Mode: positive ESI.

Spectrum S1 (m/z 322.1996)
strong (>30%): 322.2015 [precursor]
medium (5-30%): 222.1491 [C13H20NO2+ (C5H8O2 lost)] 55.0551 [C4H7+] 93.0579 [C6H7N+•]
weak (<5%): 204.1383 [C13H18NO+ (C5H10O3 lost)] 262.1193 [C15H18O4+•] 106.0655 [C7H8N+] 101.0601 [C5H9O2+] 59.0501 [C3H7O+] 120.0809 [C8H10N+] 304.1304 83.0499 [C5H7O+] 132.1025 [C6H14NO2+ (C12H14O2 lost)] 176.1440 [C12H18N+ (C6H10O4 lost)]
Identity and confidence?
Ion formula probably C18H28NO4+. (p = 0.69) The spectrum may be mixed. tR 469 s.

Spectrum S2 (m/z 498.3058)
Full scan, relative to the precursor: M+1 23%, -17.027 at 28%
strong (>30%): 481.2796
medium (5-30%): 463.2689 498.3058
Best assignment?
Mass differences fit NH3 to 481.2796, H2O + NH3 to 463.2689. tR 356 s.

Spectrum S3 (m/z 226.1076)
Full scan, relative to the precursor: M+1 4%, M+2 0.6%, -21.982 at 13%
strong (>30%): 226.1067 [precursor]
medium (5-30%): 126.0552 [C6H8NO2+ (C5H8O2 lost)] 110.0716 156.0771 55.0551 [C4H7+ (C7H9NO4 lost)] 101.0601 [C5H9O2+ (C6H7NO2 lost)]
weak (<5%): 180.1145 208.0944 59.0500 [C3H7O+ (C8H9NO3 lost)] 173.0803 [C8H13O4+ (C3H3N lost)] 163.0961 97.0287 [C5H5O2+ (C6H11NO2 lost)] 191.0909 155.0700 [C8H11O3+ (C3H5NO lost)]
Which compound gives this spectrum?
Ion formula probably C11H16NO4+. (p = 0.89). tR 341 s.

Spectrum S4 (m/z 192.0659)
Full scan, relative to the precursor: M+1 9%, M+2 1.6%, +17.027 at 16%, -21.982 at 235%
strong (>30%): 146.0602 [C9H8NO+ (CH2O2 lost)]
medium (5-30%): 192.0659 [precursor] 128.0496 [C9H6N+ (CH2O2 + H2O lost)] 132.0477 86.0607 174.0581 105.0008 133.0321
What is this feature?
Likely (2-oxo-2,3-dihydro-1H-indol-3-yl)acetic acid, O=C(O)CC1C(O)=Nc2ccccc21 (C10H9NO3, [M+H]+). Class: Indoles and derivatives. (p = 0.84). tR 345 s.
Structure candidates for C10H9NO3 [M+H]+, most likely first: (2-oxo-2,3-dihydro-1H-indol-3-yl)acetic acid, O=C(O)CC1C(O)=Nc2ccccc21, p=0.84; none of these, p=0.16

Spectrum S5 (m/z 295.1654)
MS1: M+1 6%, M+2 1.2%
strong (>30%): 295.1654 [precursor]
medium (5-30%): 55.0551 [C4H7+] 195.1129 [C10H15N2O2+ (C5H8O2 lost)]
weak (<5%): 133.0763 [C8H9N2+ (C7H14O4 lost)] 95.0609 [C5H7N2+] 59.0500 [C3H7O+] 101.0604 [C5H9O2+ (C10H14N2O2 lost)] 83.0500 [C5H7O+] 107.0609 [C6H7N2+ (C9H16O4 lost)] 121.0762 [C7H9N2+ (C8H14O4 lost)] 132.0682 [C8H8N2+•] 80.0503 [C5H6N+]
Identity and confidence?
Tentatively H-Tyr-Leu-OH, CC(C)CC(NC(=O)C(N)Cc1ccc(O)cc1)C(=O)O or a related isomer (C15H22N2O4, [M+H]+). This spectrum alone may not be enough to confirm it. (p = 0.64). tR 530 s.

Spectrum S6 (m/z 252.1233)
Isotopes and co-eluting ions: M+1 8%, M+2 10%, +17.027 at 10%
strong (>30%): 252.1231 [precursor] 166.0863 [C9H12NO2+ (C4H6O2 lost)]
medium (5-30%): 87.0447 [C4H7O2+ (C9H11NO2 lost)] 151.0623 [C8H9NO2+•]
weak (<5%): 134.0602 [C8H8NO+ (C5H10O3 lost)] 152.0709 [C8H10NO2+ (C5H8O2 lost)] 101.0605 [C5H9O2+ (C8H9NO2 lost)]
Identity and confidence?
Ion C13H18NO4+, likely [M+H]+ of C13H17NO4; structure open. (p = 0.83). tR 378 s.
Structure candidates for C13H17NO4 [M+H]+, most likely first: CN(C)c1ccc(C(=O)OCCCC(=O)O)cc1 (in silico), p=0.22; none of these, p=0.78

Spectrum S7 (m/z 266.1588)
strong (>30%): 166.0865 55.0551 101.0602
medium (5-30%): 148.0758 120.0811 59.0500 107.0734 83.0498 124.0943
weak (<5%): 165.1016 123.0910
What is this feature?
The ion is C14H21N2O3+. What was isolated is the M+1 isotope of that ion. (p = 0.92) The spectrum may be mixed. tR 428 s.

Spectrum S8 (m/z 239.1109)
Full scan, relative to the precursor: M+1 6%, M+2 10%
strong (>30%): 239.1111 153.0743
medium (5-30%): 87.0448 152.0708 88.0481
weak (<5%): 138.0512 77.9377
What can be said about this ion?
Small ions: 87.0448 C4H7O2+. tR 448 s.

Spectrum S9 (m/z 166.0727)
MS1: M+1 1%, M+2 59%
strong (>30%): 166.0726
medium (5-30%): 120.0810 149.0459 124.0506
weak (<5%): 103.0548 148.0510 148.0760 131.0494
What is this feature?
[M+H]+ of C6H7N5O; best candidate, uncertain: 7-MeG, Cn1cnc2nc(N)nc(O)c21. tR 399 s.

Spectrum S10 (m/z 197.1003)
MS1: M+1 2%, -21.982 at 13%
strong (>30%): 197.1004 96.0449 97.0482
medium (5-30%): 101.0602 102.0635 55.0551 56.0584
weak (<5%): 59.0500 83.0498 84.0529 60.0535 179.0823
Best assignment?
The ion is C10H14NO3+. What was isolated is the M+1 isotope of that ion. (p = 0.97). tR 474 s.

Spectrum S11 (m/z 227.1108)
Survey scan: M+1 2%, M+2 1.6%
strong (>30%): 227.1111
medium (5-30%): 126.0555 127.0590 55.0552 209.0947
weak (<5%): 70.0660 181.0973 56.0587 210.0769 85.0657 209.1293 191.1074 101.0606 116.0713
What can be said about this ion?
Ion C11H16NO4+, likely [M+H]+ of C11H15NO4; structure open. What was isolated is the M+1 isotope of that ion. (p = 0.88). tR 356 s.

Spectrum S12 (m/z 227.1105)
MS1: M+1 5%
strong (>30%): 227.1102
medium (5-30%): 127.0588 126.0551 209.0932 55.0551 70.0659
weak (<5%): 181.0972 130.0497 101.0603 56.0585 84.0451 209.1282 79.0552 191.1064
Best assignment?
Ion formula probably C11H16NO4+. What was isolated is the M+1 isotope of that ion. (p = 0.57). tR 377 s.

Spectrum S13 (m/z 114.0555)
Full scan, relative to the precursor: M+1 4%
strong (>30%): 114.0553 [precursor] 68.0502 [C4H6N+ (CH2O2 lost)]
weak (<5%): 79.0548 69.0706 70.0660 [C4H8N+ (CO2 lost)] 96.0810
Annotation?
Ion C5H8NO2+, likely [M+H]+ of C5H7NO2; structure open. Class: Carboxylic acids and derivatives. (p = 0.87). tR 493 s.
Structure candidates, most likely first: 1-Pyrroline-5-carboxylic acid, O=C(O)C1CCC=N1 as [M+H]+, p=0.25; 4-hydroxyproline, O=C(O)C1CC(O)CN1 as [M+H-H2O]+, p=0.10; Propargylglycine, C#CCC(N)C(=O)O as [M+H]+, p=0.06; none of these, p=0.59

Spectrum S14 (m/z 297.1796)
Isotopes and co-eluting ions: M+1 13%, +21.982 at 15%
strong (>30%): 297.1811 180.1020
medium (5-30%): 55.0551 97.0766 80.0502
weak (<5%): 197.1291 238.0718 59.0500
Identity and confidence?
Small ions: 97.0766 C5H9N2+, 80.0502 C5H6N+, 55.0551 C4H7+. tR 484 s.

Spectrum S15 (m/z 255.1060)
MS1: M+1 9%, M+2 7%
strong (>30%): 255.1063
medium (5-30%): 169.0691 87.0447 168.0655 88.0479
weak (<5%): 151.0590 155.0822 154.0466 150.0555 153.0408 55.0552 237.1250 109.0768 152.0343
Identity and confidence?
Small ions: 87.0447 C4H7O2+. tR 537 s.

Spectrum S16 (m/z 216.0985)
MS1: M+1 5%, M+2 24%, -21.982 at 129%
strong (>30%): 216.0990 [precursor]
medium (5-30%): 74.0608 [C3H8NO+ (C5H6N2O3 lost)] 56.0504 [C3H6N+ (C5H8N2O4 lost)] 87.0559 [C3H7N2O+ (C5H7NO3 lost)]
weak (<5%): 87.0449 [C4H7O2+ (C4H7N3O2 lost)] 198.0882 [C8H12N3O3+ (H2O lost)] 188.1037 [C7H14N3O3+ (CO lost)] 70.0661 [C4H8N+ (C4H6N2O4 lost)] 114.0669 [C4H8N3O+ (C4H6O3 lost)] 198.1262 140.0824 [C6H10N3O+ (C2H4O3 lost)] 111.0924 [C6H11N2+ (C2H3NO4 lost)] 69.0458 [C3H5N2+ (C5H9NO4 lost)] 55.0551 [C4H7+ (C4H7N3O4 lost)]
Annotation?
Ion formula probably C8H14N3O4+. A better scan would help confirm this. (p = 0.88). tR 513 s.

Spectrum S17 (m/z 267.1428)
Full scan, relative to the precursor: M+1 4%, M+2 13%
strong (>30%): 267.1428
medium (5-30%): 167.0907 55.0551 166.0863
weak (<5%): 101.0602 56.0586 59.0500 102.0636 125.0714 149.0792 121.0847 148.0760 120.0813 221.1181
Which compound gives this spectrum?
Mass differences fit C6H10O4 to 121.0847. Small ions: 125.0714 C6H9N2O+, 101.0602 C5H9O2+, 59.0500 C3H7O+, 55.0551 C4H7+. tR 434 s.

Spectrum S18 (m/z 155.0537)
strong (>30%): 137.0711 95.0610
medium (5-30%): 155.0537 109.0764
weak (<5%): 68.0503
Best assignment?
Small ions: 95.0610 C5H7N2+. The spectrum may be mixed. tR 352 s.

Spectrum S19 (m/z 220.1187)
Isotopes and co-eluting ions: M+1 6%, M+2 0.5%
strong (>30%): 220.1192 [precursor]
medium (5-30%): 90.0556 [C3H8NO2+ (C6H10O3 lost)] 148.0619 202.1076 [C9H16NO4+ (H2O lost)] 184.0970 [C9H14NO3+ (2 H2O lost)]
weak (<5%): 116.0347 [C4H6NO3+ from *C(=O)NCCC(=O)O] 119.0356 160.0622 70.0296 [C3H4NO+ (C6H14O4 lost)] 98.0242 [C4H4NO2+ (C5H14O3 lost)] 136.0623 67.0549 [C5H7+ (C4H11NO5 lost)] 124.0758 [C7H10NO+ (C2H8O4 lost)] 72.0451 [C3H6NO+ (C6H12O4 lost)]
Best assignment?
Likely pantothenic acid, CC(C)(CO)C(O)C(=O)NCCC(=O)O (C9H17NO5, [M+H]+). (p = 0.83). tR 370 s.
Structure candidates for C9H17NO5 [M+H]+, most likely first: pantothenic acid, CC(C)(CO)C(O)C(=O)NCCC(=O)O, p=0.83; none of these, p=0.17

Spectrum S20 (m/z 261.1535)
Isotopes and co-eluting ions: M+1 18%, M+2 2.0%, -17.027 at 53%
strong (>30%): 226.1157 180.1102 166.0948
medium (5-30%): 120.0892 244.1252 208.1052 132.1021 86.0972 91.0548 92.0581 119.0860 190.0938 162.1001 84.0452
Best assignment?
Mass differences fit H2O + NH3 to 226.1157. Small ions: 132.1021 C6H14NO2+. tR 510 s.

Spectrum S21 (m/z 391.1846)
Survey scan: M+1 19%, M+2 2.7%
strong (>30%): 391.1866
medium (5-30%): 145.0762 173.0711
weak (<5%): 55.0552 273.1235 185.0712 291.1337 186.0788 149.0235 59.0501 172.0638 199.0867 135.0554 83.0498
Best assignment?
Small ions: 145.0762 C9H9N2+, 83.0498 C5H7O+, 55.0552 C4H7+. Ranked ion formulas (unconfirmed): C18H28N2NaO6+, score 0.16. tR 448 s.

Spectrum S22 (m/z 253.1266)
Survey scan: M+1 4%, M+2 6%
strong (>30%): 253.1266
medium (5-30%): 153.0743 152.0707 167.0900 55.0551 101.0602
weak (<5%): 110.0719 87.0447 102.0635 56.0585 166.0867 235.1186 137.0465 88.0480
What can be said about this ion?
Small ions: 101.0602 C5H9O2+, 87.0447 C4H7O2+, 55.0551 C4H7+. tR 434 s.

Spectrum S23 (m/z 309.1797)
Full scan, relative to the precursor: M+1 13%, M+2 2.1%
strong (>30%): 309.1808 [precursor]
medium (5-30%): 55.0551 [C4H7+] 209.1285 [C11H17N2O2+ (C5H8O2 lost)]
weak (<5%): 147.0913 [C9H11N2+ (C7H14O4 lost)] 109.0765 [C6H9N2+] 59.0500 [C3H7O+] 121.0762 [C7H9N2+ (C9H16O4 lost)] 101.0601 [C5H9O2+] 83.0499 [C5H7O+] 94.0657 [C6H8N+] 300.3649 146.0839 [C9H10N2+•] 108.0684 [C6H8N2+•] 135.0919 [C8H11N2+ (C8H14O4 lost)]
Identity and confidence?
Ion formula probably C16H25N2O4+. (p = 0.53). tR 498 s.

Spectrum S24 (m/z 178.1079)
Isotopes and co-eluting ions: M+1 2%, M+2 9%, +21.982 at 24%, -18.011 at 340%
strong (>30%): 178.1075 [precursor]
medium (5-30%): 132.1023 [C6H14NO2+ (CH2O2 lost)] 88.0765 [C4H10NO+ (C3H6O3 lost)] 160.0963 [C7H14NO3+ (H2O lost)] 70.0660 [C4H8N+ (C3H8O4 lost)]
weak (<5%): 102.0561 [C4H8NO2+ (C3H8O2 lost)] 77.9410 56.0504 [C3H6N+ (C4H10O4 lost)] 142.0865 [C7H12NO2+ (2 H2O lost)] 159.0621 77.9642 84.0813 [C5H10N+ (C2H6O4 lost)] 114.0920 [C6H12NO+ (CH2O2 + H2O lost)] 77.9472
Annotation?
Ion C7H16NO4+, likely [M+H]+ of C7H15NO4; structure open. (p = 0.84). tR 519 s.

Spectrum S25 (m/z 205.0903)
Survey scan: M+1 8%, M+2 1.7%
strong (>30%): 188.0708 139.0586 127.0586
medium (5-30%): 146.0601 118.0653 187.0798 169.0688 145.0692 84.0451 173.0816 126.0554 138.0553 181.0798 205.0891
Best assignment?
Mass differences fit H2O to 187.0798, 2 H2O to 169.0688, C2H4O2 to 145.0692. tR 527 s.

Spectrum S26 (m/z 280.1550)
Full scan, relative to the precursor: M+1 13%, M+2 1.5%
strong (>30%): 280.1548 [precursor]
medium (5-30%): 180.1021 [C10H14NO2+ (C5H8O2 lost)] 55.0551 [C4H7+] 148.0760 [C9H10NO+ (C6H12O3 lost)] 120.0810 [C8H10N+ (C7H12O4 lost)]
weak (<5%): 101.0602 [C5H9O2+ (C10H13NO2 lost)] 220.1080 59.0500 [C3H7O+] 83.0500 [C5H7O+ (C10H15NO3 lost)] 262.1179 91.0551 [C7H7+ (C8H15NO4 lost)]
Best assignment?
Ion formula probably C15H22NO4+. (p = 0.74). tR 365 s.

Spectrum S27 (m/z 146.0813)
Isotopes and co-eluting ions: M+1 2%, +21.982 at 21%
strong (>30%): 86.0607 [C4H8NO+ from *CCNC(C)=O]
medium (5-30%): 146.0813 [precursor] 58.0660 [C3H8N+ (C3H4O3 lost)]
weak (<5%): 98.0973
Best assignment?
Likely 4-acetamidobutanoate, CC(=O)NCCCC(=O)O (C6H11NO3, [M+H]+). (p = 0.74). tR 464 s.
Structure candidates for C6H11NO3 [M+H]+, most likely first: 4-acetamidobutanoate, CC(=O)NCCCC(=O)O, p=0.74; none of these, p=0.26

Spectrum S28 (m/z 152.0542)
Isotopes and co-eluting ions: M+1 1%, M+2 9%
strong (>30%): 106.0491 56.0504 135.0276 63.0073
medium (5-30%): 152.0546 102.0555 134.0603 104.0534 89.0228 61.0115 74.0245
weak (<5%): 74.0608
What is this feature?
Mass differences fit NH3 to 135.0276, CH2O2 to 106.0491. Small ions: 102.0555 C4H8NO2+, 89.0228 C3H5O3+, 74.0245 C2H4NO2+. tR 488 s.

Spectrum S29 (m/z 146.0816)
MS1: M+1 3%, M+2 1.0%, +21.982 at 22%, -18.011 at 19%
strong (>30%): 146.0814 [precursor] 100.0764 [C5H10NO+ (CH2O2 lost)] 100.1127
medium (5-30%): 84.0452 [C4H6NO+ (C2H6O2 lost)] 128.0707 [C6H10NO2+ (H2O lost)] 82.0658 [C5H8N+ (CH2O2 + H2O lost)] 110.0609 [C6H8NO+ (2 H2O lost)] 56.0504 [C3H6N+ (C3H6O3 lost)] 86.0606 [C4H8NO+ (C2H4O2 lost)]
weak (<5%): 98.0607 [C5H8NO+ (CH4O2 lost)] 74.0607 [C3H8NO+ (C3H4O2 lost)] 77.9371 58.0660 [C3H8N+ (C3H4O3 lost)] 107.8754
What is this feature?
Ion C6H12NO3+, likely [M+H]+ of C6H11NO3; structure open. (p = 0.71). tR 386 s.

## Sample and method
Species: Homo sapiens
Mass spectrometer: Thermo Q Exactive HF hybrid Orbitrap
Sample metadata: material: feces; clinical group: peanut allergic; chromatography: HILIC; SeQuant ZIC-pHILIC (150 x 2.1 mm,5um); allergic infant: Allergic 8 yrs
Study: Stool global metabolite levels in peanut allergy (Part 2)
Accession: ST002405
